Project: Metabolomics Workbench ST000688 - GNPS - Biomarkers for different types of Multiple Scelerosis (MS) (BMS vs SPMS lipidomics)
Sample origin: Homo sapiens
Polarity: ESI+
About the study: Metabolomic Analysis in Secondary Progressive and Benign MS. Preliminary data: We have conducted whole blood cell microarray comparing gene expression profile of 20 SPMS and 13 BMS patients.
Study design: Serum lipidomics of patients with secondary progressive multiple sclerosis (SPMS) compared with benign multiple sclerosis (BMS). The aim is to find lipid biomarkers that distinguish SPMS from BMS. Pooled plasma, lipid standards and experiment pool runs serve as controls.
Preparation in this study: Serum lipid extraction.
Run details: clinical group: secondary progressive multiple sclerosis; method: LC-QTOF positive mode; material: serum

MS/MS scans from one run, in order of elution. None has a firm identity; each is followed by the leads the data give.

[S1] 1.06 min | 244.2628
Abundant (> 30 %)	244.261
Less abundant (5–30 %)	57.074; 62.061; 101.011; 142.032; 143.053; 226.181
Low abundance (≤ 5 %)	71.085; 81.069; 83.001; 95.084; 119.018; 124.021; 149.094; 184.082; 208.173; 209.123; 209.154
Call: Low-mass fragments fit 71.085 C5H11+, 62.061 C2H8NO+.

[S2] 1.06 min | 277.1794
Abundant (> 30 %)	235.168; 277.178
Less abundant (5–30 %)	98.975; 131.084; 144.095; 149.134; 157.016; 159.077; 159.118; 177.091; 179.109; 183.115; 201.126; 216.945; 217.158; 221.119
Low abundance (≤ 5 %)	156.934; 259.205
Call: Ion C17H25O3+, likely [M+H]+ of C17H24O3; structure open.

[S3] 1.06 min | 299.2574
Abundant (> 30 %)	187.001; 281.247 [C18H33O2+]; 299.258 [C18H35O3+ precursor]
Less abundant (5–30 %)	71.097; 81.070 [C6H9+]; 83.089; 123.114; 130.938; 133.099; 141.129; 147.117 [C11H15+]; 175.147; 207.177; 243.063; 245.226 [C18H29+]; 253.252 [C17H33O+]; 263.237 [C18H31O+]; 267.194
Call: Tentative composition C18H35O3+. This scan alone may not settle the call.

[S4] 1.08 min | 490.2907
Abundant (> 30 %)	431.215 [C19H37NaO7P+]; 490.289 [C22H46NNaO7P+ precursor]
Less abundant (5–30 %)	104.105; 331.133; 387.192
Low abundance (≤ 5 %)	88.111; 146.982 [C2H5NaO4P+]; 211.137; 285.240 [C17H33O3+]; 322.237; 329.115; 427.221; 430.339; 455.334; 472.353; 473.266 [C22H43NaO7P+]; 473.357; 488.725
Call: Tentatively the lipid LPC 14:0 (C22H46NO7P, [M+Na]+).

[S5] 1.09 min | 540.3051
Abundant (> 30 %)	481.230 [C23H39NaO7P+]; 540.305 [C26H48NNaO7P+ precursor]
Low abundance (≤ 5 %)	86.096; 104.106 [C5H14NO+]; 146.980; 327.200; 335.253 [C19H36NaO3+]; 357.246; 437.199; 467.219; 469.360; 477.385; 477.397; 480.868; 505.383; 523.284; 523.381; 538.580
Call: Ion C26H48NNaO7P+, likely [M+Na]+ of C26H48NO7P; structure open. Likely class: Glycerophospholipids.

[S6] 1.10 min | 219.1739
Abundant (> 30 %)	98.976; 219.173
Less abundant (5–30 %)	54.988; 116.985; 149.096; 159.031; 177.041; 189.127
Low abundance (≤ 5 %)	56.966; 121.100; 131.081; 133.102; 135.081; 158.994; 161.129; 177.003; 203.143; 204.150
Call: Tentative composition C15H23O+. The call may need more than this one scan. Much of the strong signal is not assigned to this ion.

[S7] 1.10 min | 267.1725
Abundant (> 30 %)	98.984
Less abundant (5–30 %)	155.045; 211.107; 267.170
Low abundance (≤ 5 %)	57.071; 80.977; 149.025; 150.030; 151.027; 192.083; 192.957; 207.117; 249.186
Call: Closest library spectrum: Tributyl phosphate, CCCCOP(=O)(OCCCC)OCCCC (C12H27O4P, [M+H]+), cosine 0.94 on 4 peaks; too weak to name it. Ranked ion formulas (unconfirmed): C12H28O4P+ 0.12.

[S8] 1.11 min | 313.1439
Abundant (> 30 %)	91.055 [C7H7+]; 149.023 [C8H5O3+]
Less abundant (5–30 %)	205.085 [C12H13O3+]; 313.143 [C19H21O4+ precursor]
Low abundance (≤ 5 %)	65.040; 121.028; 239.068
Call: [M+H]+ of C19H20O4; a weak lead is Benzyl butyl phthalate, CCCCOC(=O)c1ccccc1C(=O)OCc1ccccc1 or something close to it. Likely class: Benzene and substituted derivatives.
Structure candidates for C19H20O4 [M+H]+, most likely first: Benzyl butyl phthalate, CCCCOC(=O)c1ccccc1C(=O)OCc1ccccc1 58% | none of these 42%

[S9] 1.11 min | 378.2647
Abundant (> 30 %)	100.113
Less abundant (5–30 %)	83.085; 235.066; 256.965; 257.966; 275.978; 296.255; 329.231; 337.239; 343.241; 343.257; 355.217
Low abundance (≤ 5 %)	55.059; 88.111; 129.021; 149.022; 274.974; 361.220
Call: Low-mass fragments fit 100.113 C6H14N+, 83.085 C6H11+.

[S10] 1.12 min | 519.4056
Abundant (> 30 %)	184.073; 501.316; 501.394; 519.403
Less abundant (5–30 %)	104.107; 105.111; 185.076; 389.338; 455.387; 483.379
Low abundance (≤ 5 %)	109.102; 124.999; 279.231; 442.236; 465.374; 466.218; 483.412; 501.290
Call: Mass differences fit H2O to 501.394. Low-mass fragments fit 104.107 C5H14NO+. Possible markers: 104.107 (choline).

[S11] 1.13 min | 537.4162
Abundant (> 30 %)	501.390 [C32H53O4+]; 519.401 [C32H55O5+]; 537.410 [C32H57O6+ precursor]
Less abundant (5–30 %)	223.169 [C14H23O2+]; 273.215; 279.234; 293.244; 343.264; 379.285 [C23H39O4+]; 389.343 [C26H45O2+]; 419.317 [C26H43O4+]; 457.345; 465.374 [C32H49O2+]; 477.173; 477.303; 483.378; 502.399 [C32H54O4+•]; 520.237
Call: Tentative composition C32H57O6+.

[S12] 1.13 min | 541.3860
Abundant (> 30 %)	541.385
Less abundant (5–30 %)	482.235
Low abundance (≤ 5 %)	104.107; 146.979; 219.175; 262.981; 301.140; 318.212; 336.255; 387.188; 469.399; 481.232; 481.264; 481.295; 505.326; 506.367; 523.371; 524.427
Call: Tentative composition C32H54NaO5+. Another ion of the same compound would help confirm this.

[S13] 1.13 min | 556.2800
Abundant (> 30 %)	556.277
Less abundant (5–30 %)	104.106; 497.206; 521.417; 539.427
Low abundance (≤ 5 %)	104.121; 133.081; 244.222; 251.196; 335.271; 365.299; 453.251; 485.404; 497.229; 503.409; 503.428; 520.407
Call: Mass differences fit C3H9N to 497.206. Low-mass fragments fit 104.106 C5H14NO+. Possible markers: 104.106 (choline).

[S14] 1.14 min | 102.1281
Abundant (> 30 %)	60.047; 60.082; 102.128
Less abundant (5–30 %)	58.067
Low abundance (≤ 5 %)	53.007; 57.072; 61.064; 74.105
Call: Tentative composition C6H16N+.

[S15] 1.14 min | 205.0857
Abundant (> 30 %)	149.022 [C8H5O3+]
Less abundant (5–30 %)	121.029
Low abundance (≤ 5 %)	57.075; 57.082; 77.043; 103.009; 118.089; 145.052; 170.969; 205.082
Call: Ion C12H13O3+, likely [M+H]+ of C12H12O3; structure open. This scan alone may not settle the call.

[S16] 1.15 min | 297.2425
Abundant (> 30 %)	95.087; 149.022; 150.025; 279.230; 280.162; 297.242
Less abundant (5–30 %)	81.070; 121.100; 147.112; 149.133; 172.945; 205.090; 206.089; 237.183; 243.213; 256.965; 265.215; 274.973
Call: Composition C18H33O3+; not identified further.

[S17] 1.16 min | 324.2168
Abundant (> 30 %)	149.023 [C8H5O3+]; 279.159 [C16H23O4+]; 324.214 [C18H30NO4+ precursor]
Less abundant (5–30 %)	205.085; 307.224
Low abundance (≤ 5 %)	55.056; 57.073; 113.063; 121.028; 165.091; 289.215; 306.215
Call: Composition C18H30NO4+; not identified further. This scan alone may not settle the call.
Structure candidates for C18H26O4 [M+NH4]+, most likely first: Dipentyl phthalate, CCCCCOC(=O)c1ccccc1C(=O)OCCCCC 30% | none of these 70%

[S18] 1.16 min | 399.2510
Abundant (> 30 %)	299.162 [C12H28O6P+]; 399.249 [C18H40O7P+ precursor]
Less abundant (5–30 %)	199.072 [C6H16O5P+]; 338.967
Low abundance (≤ 5 %)	55.056; 57.072; 83.087; 85.029 [C4H5O2+]; 101.097; 125.001; 143.011 [C2H8O5P+]; 243.099 [C8H20O6P+]; 256.964; 265.136; 317.115; 339.264; 340.256; 381.320
Call: [M+H]+ of C18H39O7P; probably Tri(butoxyethyl)phosphate, CCCCOCCOP(=O)(OCCOCCCC)OCCOCCCC or a near isomer. Likely class: Organic phosphoric acids and derivatives.
Structure candidates for C18H39O7P [M+H]+, most likely first: Tri(butoxyethyl)phosphate, CCCCOCCOP(=O)(OCCOCCCC)OCCOCCCC 52% | tris[1-(2-methylpropoxy)ethyl] phosphate, CC(C)COC(C)OP(=O)(OC(C)OCC(C)C)OC(C)OCC(C)C 12% | tris(2-butan-2-yloxyethyl) phosphate, CCC(C)OCCOP(=O)(OCCOC(C)CC)OCCOC(C)CC 4% | none of these 32%

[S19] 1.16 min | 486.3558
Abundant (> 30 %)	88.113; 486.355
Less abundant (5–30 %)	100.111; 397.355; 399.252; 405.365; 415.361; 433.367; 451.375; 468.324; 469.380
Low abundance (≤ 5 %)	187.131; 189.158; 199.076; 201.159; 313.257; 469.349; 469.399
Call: Low-mass fragments fit 100.111 C6H14N+, 88.113 C5H14N+.

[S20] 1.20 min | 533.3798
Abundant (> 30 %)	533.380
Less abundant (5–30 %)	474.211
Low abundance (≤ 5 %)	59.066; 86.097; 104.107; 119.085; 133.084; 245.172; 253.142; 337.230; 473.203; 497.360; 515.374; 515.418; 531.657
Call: Low-mass fragments fit 104.107 C5H14NO+, 86.097 C5H12N+. Possible markers: 104.107 (choline).

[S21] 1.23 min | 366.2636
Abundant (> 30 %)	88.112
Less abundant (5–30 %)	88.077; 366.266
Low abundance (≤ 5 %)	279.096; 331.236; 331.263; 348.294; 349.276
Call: Ranked ion formulas (unconfirmed): C21H36NO4+ 0.63. Low-mass fragments fit 88.112 C5H14N+.

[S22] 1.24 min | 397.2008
Abundant (> 30 %)	135.079 [C9H11O+]; 207.101 [C12H15O3+]; 397.202 [C24H29O5+ precursor]
Less abundant (5–30 %)	107.087; 119.084 [C9H11+]; 129.053 [C6H9O3+]; 133.065 [C9H9O+]; 133.103; 145.098; 149.096 [C10H13O+]; 171.113; 199.111 [C14H15O+]; 263.126 [C15H19O4+]; 337.202
Low abundance (≤ 5 %)	59.060; 147.117 [C11H15+]; 157.095; 277.188
Call: Tentative composition C24H29O5+.
Structure candidates for C24H30O6 [M+H-H2O]+, most likely first: Dimethyldibenzylidene sorbitol, Cc1ccc(C2OC3COC(c4ccc(C)c(C)c4)OC3C(C(O)CO)O2)cc1C 10% | Cc1cc(C)cc(C2OC3COC(c4cc(C)cc(C)c4)OC3C(C(O)CO)O2)c1 3% | none of these 87%

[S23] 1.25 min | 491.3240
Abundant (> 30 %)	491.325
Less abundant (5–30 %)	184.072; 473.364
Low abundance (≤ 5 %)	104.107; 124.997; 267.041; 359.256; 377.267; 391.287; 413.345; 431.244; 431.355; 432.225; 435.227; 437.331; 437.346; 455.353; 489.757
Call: Tentatively the lipid SM 19:2;O2 (C24H47N2O6P, [M+H]+).

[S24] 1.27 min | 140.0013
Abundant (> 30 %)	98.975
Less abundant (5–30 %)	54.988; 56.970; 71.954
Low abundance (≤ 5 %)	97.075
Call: Likely inorganic or metal-containing ion.

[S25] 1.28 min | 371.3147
Abundant (> 30 %)	59.067; 129.054 [C6H9O3+]; 371.312 [C22H43O4+ precursor]
Less abundant (5–30 %)	101.059 [C5H9O2+]; 111.043 [C6H7O2+]; 147.063; 159.020; 215.083; 241.179 [C14H25O3+]; 259.195; 266.999; 311.256 [C19H35O3+]; 339.256
Low abundance (≤ 5 %)	55.056; 57.071; 71.085; 121.100; 251.198
Call: Composition C22H43O4+; not identified further. This scan alone may not settle the call.
